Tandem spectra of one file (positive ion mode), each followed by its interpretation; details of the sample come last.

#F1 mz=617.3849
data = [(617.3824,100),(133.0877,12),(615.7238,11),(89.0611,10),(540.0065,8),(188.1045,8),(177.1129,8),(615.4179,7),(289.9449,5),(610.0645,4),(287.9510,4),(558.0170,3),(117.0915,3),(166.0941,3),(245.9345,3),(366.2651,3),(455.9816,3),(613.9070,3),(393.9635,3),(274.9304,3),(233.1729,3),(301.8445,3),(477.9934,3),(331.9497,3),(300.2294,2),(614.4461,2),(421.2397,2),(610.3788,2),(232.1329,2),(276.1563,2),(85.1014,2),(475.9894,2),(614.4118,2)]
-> Small ions: 117.0915 C6H13O2+, 85.1014 C6H13+. Formula: undetermined. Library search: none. Retention 7.2 min.

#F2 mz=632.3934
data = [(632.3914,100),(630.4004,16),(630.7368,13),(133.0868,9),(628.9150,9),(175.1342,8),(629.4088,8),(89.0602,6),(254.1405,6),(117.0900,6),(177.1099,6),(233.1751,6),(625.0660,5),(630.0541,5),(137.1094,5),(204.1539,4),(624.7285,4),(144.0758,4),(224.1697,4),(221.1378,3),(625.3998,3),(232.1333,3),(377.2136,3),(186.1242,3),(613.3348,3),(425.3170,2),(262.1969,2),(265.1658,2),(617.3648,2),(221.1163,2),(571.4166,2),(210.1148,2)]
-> Small ions: 144.0758 C5H10N3O2+, 89.0602 C4H9O2+. Often a marker: 89.0602 (polyethylene glycol unit); isomers are possible. Formula: undetermined. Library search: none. Retention 7.2 min.

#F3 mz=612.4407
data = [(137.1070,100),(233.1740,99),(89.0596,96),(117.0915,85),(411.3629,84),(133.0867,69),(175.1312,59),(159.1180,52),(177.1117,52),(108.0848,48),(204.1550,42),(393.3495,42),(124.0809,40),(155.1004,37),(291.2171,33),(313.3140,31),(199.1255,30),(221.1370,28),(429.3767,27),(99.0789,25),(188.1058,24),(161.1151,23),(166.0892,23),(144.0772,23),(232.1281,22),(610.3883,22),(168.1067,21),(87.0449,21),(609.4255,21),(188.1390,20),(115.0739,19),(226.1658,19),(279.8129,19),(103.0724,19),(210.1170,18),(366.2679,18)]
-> Small ions: 137.1070 C8H13N2+, 117.0915 C6H13O2+, 89.0596 C4H9O2+. Often a marker: 89.0596 (polyethylene glycol unit); isomers are possible. Formula: undetermined. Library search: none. Retention 7.2 min.

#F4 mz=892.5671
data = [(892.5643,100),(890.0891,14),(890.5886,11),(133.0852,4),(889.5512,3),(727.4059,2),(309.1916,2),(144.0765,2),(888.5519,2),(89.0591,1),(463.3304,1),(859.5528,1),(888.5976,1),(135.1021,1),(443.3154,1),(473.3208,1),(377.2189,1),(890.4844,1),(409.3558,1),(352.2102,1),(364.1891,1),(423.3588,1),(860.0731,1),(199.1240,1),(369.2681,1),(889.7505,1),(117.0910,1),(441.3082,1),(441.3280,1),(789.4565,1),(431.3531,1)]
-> Small ions: 144.0765 C5H10N3O2+, 135.1021 C6H15O3+, 117.0910 C6H13O2+, 89.0591 C4H9O2+. Formula: undetermined. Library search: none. Retention 7.2 min.

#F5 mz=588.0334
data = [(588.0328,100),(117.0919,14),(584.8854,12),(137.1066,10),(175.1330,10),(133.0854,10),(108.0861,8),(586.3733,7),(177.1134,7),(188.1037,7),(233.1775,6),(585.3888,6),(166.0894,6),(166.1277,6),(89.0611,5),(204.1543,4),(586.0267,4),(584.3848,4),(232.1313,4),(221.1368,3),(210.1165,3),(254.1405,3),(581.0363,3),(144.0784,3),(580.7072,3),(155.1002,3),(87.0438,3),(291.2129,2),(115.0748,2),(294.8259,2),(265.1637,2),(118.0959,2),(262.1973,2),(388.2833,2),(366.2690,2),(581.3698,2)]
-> Small ions: 137.1066 C8H13N2+, 87.0438 C4H7O2+. Formula: undetermined. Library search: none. Retention 7.2 min.

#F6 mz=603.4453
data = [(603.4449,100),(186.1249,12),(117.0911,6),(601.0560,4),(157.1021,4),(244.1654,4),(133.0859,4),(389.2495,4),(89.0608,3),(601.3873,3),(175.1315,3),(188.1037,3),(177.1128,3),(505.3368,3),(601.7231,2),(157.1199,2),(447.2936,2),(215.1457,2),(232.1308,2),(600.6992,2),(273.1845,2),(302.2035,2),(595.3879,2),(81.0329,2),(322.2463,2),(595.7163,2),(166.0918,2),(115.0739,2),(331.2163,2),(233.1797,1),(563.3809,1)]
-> Tentative composition C31H64NaO9+. Retention 7.2 min.

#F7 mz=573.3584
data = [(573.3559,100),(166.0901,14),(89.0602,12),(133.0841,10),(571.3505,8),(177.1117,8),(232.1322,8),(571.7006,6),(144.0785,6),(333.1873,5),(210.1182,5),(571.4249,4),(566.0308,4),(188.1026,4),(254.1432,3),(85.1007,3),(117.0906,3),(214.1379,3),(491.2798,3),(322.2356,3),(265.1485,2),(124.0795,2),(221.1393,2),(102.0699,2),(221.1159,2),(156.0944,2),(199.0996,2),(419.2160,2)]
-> Small ions: 117.0906 C6H13O2+, 89.0602 C4H9O2+, 85.1007 C6H13+. Often a marker: 89.0602 (polyethylene glycol unit); isomers are possible. Formula: undetermined. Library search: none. Retention 7.3 min.

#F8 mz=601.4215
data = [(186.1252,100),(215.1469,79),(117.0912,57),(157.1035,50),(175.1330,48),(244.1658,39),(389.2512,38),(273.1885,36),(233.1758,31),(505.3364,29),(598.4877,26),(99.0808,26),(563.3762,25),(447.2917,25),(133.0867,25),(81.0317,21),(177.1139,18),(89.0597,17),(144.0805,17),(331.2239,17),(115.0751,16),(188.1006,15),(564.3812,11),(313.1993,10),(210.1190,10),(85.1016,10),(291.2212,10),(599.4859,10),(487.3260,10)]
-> Small ions: 144.0805 C10H10N+, 117.0912 C6H13O2+, 115.0751 C6H11O2+, 99.0808 C6H11O+, 89.0597 C4H9O2+, 85.1016 C6H13+. Often a marker: 89.0597 (polyethylene glycol unit); isomers are possible. Formula: undetermined. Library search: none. Retention 7.3 min.

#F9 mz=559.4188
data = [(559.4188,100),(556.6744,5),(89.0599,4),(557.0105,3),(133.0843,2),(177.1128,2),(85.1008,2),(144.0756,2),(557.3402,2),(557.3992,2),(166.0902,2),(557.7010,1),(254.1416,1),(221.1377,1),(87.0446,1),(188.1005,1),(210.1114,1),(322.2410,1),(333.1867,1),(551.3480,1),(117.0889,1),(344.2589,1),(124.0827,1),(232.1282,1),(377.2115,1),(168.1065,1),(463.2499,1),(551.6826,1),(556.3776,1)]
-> Tentative composition C29H60NaO8+. This scan alone may not settle the call. Retention 7.3 min.

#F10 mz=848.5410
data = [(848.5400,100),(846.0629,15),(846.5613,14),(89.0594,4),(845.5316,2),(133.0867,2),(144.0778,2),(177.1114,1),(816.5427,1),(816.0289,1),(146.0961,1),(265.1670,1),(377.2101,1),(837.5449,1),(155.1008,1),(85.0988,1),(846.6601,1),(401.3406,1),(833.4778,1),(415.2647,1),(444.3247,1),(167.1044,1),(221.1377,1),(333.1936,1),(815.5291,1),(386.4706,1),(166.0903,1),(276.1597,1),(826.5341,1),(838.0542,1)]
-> Small ions: 146.0961 C10H12N+, 89.0594 C4H9O2+. Often a marker: 89.0594 (polyethylene glycol unit); isomers are possible. Formula: undetermined. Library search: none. Retention 7.3 min.

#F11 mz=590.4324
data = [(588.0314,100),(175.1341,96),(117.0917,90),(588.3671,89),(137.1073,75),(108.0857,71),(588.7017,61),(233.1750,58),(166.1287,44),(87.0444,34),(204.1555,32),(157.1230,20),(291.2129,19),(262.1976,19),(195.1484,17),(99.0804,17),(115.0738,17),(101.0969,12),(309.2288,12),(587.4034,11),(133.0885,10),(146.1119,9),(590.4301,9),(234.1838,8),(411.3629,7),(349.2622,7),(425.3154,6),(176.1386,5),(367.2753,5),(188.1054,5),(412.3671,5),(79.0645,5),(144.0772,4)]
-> Small ions: 137.1073 C8H13N2+, 99.0804 C6H11O+, 87.0444 C4H7O2+. Formula: undetermined. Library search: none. Retention 7.3 min.

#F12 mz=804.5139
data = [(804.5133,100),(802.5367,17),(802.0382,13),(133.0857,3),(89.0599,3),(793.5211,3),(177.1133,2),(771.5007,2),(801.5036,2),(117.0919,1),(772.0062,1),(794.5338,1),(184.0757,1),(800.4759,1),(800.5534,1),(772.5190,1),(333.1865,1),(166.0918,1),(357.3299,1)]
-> Small ions: 133.0857 C6H13O3+, 89.0599 C4H9O2+. Often a marker: 133.0857 (polyethylene glycol unit), 89.0599 (polyethylene glycol unit); isomers are possible. Formula: undetermined. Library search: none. Retention 7.3 min.

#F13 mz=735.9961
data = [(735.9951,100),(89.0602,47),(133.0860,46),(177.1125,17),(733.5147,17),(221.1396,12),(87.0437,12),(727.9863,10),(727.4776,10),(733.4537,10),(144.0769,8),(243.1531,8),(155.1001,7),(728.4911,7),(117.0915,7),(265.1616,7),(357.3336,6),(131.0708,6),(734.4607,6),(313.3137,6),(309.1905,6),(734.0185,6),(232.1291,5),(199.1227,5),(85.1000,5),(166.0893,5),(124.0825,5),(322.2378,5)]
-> Small ions: 133.0860 C6H13O3+, 117.0915 C6H13O2+, 89.0602 C4H9O2+, 87.0437 C4H7O2+. Often a marker: 133.0860 (polyethylene glycol unit), 89.0602 (polyethylene glycol unit); isomers are possible. Formula: undetermined. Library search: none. Retention 7.3 min.

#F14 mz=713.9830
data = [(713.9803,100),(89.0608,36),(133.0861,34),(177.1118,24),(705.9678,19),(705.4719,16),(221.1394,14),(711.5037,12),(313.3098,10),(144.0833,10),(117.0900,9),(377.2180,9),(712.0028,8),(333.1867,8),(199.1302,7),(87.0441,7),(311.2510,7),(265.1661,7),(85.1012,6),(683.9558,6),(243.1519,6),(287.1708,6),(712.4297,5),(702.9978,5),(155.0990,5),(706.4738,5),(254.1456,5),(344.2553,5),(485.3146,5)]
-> Small ions: 133.0861 C6H13O3+, 87.0441 C4H7O2+, 85.1012 C6H13+. Often a marker: 133.0861 (polyethylene glycol unit); isomers are possible. Formula: undetermined. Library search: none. Retention 7.3 min.

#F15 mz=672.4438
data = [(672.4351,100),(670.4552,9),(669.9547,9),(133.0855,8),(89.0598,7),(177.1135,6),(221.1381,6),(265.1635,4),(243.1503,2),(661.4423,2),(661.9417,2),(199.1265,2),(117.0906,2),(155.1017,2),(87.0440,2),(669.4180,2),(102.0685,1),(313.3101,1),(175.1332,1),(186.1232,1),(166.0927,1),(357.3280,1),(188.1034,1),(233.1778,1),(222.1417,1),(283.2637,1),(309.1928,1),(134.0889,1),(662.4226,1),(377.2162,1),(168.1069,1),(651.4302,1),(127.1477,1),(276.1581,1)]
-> Small ions: 133.0855 C6H13O3+, 127.1477 C9H19+, 89.0598 C4H9O2+, 87.0440 C4H7O2+. Often a marker: 133.0855 (polyethylene glycol unit), 89.0598 (polyethylene glycol unit); isomers are possible. Formula: undetermined. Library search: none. Retention 7.4 min.

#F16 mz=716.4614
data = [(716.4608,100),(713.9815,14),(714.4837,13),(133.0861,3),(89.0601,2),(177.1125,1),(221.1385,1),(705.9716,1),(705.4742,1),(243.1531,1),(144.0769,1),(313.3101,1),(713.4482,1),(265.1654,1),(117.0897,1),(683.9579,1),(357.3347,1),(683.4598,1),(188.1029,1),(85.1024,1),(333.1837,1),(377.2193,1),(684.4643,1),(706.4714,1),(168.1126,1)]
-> Tentative composition C34H70NO12S+. This scan alone may not settle the call. Retention 7.4 min.
